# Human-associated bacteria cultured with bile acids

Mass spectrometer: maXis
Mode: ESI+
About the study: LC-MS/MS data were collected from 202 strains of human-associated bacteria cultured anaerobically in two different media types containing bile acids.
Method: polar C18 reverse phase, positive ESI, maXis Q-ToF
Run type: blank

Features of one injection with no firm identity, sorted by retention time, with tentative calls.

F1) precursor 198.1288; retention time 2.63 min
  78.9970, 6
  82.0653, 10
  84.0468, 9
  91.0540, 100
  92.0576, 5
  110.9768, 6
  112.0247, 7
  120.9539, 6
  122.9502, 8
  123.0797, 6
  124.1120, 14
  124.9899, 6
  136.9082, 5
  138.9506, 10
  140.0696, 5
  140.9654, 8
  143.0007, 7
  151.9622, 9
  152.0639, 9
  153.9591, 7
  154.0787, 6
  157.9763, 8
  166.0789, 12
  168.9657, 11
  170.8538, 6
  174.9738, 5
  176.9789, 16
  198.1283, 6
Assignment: The ion is C14H16N+. A better scan would help confirm this.
Peak assignments: 82.0653 C5H8N+; 91.0540 C7H7+; 198.1283 C14H16N+ precursor

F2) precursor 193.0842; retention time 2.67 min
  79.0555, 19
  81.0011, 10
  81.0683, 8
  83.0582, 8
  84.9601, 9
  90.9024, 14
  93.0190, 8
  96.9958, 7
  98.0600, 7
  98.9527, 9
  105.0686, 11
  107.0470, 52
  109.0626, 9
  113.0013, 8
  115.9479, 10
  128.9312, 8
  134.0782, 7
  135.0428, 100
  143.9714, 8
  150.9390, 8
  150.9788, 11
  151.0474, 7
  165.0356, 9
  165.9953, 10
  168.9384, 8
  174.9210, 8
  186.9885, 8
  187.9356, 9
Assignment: Tentative composition C9H14NaO3+. A better scan would help confirm this.

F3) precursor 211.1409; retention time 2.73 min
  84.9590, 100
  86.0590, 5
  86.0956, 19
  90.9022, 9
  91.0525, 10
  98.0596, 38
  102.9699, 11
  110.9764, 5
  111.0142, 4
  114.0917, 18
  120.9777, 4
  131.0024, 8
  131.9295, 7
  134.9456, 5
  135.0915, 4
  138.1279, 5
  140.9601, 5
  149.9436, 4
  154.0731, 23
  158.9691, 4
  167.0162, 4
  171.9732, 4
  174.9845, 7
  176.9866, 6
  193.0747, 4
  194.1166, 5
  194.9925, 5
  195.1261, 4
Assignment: Fragments with one fitting formula: 114.0917 C6H12NO+, 86.0956 C5H12N+. Often a marker: 86.0956 (leucine or isoleucine immonium); isomers are possible. Formula: undetermined. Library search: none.

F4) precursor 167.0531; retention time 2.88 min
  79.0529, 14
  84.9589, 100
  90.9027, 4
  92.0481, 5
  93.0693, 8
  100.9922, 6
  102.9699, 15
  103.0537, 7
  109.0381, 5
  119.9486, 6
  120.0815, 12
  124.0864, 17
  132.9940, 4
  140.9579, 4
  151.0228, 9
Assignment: Fragments with one fitting formula: 103.0537 C8H7+, 93.0693 C7H9+. Formula: undetermined. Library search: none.

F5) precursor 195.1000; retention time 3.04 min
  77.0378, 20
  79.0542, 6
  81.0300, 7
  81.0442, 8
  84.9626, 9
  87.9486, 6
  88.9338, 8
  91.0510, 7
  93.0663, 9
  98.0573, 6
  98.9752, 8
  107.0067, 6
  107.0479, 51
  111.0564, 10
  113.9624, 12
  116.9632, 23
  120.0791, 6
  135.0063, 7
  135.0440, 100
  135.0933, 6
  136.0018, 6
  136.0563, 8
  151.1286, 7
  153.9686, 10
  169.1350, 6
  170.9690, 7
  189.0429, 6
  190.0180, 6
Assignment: Fragments with one fitting formula: 79.0542 C6H7+, 77.0378 C6H5+. Formula: undetermined. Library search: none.

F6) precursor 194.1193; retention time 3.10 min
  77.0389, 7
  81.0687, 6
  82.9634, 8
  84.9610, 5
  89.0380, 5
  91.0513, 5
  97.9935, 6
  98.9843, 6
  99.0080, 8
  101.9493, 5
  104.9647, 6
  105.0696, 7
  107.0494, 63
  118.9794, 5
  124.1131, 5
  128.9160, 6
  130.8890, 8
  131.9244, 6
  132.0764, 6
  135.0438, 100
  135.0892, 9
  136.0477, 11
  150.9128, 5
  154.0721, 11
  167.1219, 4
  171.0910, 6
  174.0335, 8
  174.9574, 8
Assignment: Fragments with one fitting formula: 107.0494 C7H7O+, 105.0696 C8H9+, 77.0389 C6H5+. Formula: undetermined. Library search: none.

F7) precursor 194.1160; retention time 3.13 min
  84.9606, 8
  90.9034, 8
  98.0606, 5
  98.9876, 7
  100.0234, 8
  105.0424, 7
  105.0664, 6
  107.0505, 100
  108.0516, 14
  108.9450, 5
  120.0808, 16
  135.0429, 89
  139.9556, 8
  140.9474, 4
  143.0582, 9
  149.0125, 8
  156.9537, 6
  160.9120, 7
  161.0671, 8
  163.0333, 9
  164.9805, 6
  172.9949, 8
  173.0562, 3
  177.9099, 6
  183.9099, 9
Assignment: Mass differences fit C3H9N to 135.0429. Fragments with one fitting formula: 120.0808 C8H10N+, 98.0606 C5H8NO+. Often a marker: 120.0808 (phenylalanine immonium); isomers are possible. Formula: undetermined. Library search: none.

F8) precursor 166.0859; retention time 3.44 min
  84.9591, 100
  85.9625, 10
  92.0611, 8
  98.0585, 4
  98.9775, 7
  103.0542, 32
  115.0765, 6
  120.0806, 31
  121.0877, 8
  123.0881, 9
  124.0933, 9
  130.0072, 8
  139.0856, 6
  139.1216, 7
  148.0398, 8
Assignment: Tentative composition C9H12NO2+. A better scan would help confirm this. Some main peaks are unassigned, so the spectrum may be mixed.

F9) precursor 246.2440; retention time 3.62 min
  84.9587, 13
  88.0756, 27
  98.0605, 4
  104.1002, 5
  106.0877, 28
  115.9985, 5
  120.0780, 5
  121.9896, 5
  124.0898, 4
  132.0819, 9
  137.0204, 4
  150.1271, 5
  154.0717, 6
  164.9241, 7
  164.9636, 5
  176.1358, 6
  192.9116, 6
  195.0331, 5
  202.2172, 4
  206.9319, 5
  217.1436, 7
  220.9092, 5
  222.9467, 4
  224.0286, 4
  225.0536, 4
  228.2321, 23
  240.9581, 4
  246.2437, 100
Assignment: The ion is C14H32NO2+. A better scan would help confirm this.

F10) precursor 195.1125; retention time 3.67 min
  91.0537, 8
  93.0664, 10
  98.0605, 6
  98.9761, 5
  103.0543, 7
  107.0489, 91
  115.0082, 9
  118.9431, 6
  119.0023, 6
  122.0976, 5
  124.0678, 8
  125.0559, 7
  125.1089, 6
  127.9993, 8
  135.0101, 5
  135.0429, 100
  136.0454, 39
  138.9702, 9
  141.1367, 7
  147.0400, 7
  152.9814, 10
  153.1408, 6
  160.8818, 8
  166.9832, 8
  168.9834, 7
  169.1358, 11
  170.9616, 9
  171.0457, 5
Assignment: The ion is C10H15N2O2+. A better scan would help confirm this.

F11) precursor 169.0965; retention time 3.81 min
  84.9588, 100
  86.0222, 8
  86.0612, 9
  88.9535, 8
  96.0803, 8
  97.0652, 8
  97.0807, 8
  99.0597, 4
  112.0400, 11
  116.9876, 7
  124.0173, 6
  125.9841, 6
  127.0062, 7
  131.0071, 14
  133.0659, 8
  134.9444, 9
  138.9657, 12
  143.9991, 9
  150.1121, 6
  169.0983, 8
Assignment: Fragments with one fitting formula: 112.0400 C5H6NO2+, 97.0652 C6H9O+, 96.0803 C6H10N+. Formula: undetermined. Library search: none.

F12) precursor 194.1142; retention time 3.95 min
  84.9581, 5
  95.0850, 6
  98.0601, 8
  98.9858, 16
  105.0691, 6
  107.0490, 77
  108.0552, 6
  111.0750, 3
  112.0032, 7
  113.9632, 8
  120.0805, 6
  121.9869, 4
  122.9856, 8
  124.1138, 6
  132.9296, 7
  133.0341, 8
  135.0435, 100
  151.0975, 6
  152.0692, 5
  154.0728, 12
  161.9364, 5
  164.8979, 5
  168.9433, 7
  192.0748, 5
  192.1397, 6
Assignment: Fragments with one fitting formula: 120.0805 C8H10N+, 95.0850 C7H11+. Formula: undetermined. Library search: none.

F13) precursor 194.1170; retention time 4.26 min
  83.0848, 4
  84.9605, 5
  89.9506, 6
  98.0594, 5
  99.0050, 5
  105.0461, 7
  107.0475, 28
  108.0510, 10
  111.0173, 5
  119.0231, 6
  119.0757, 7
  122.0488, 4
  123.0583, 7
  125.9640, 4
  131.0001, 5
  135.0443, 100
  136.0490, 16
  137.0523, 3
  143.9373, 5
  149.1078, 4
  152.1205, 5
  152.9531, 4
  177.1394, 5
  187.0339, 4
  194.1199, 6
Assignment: The ion is C11H16NO2+. A better scan would help confirm this.
Peak assignments: 83.0848 C6H11+; 98.0594 C5H8NO+ (C6H8O lost); 135.0443 C8H7O2+ (C3H9N lost)

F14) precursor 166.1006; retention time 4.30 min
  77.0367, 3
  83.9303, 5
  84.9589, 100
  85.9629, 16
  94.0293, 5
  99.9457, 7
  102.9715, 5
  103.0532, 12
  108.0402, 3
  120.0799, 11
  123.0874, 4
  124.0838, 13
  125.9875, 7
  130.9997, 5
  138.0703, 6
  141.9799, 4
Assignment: Formula: undetermined. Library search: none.

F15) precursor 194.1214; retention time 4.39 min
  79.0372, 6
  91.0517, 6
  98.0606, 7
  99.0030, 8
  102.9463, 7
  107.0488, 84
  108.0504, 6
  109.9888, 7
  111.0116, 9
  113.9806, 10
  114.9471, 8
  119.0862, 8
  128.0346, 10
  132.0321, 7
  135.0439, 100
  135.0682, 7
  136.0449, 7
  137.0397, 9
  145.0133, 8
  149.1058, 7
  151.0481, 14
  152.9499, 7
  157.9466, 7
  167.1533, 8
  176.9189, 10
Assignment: Formula: undetermined. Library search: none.
